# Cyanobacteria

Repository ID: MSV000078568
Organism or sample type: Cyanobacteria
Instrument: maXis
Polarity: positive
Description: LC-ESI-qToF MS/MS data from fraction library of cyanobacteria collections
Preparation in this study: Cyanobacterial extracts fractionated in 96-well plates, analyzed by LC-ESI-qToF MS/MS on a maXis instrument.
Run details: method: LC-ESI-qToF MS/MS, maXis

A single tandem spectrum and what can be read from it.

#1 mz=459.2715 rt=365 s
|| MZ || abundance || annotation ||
|| 135.0851 || 3 ||  ||
|| 311.1955 || 4 || C16H32KO3+ (C6H12O4 lost) ||
|| 317.2117 || 3 ||  ||
|| 317.6801 || 3 ||  ||
|| 332.1979 || 4 ||  ||
|| 339.1923 || 25 || C17H32KO4+ (C5H12O3 lost) ||
|| 340.2012 || 5 ||  ||
|| 381.2062 || 3 ||  ||
|| 391.1304 || 4 ||  ||
|| 398.8317 || 3 ||  ||
|| 399.2138 || 100 || C19H36KO6+ (C3H8O lost) ||
|| 399.2892 || 4 ||  ||
|| 400.2184 || 28 ||  ||
|| 401.2219 || 8 ||  ||
-> Tentative composition C22H44KO7+. This ion alone may not settle the call.
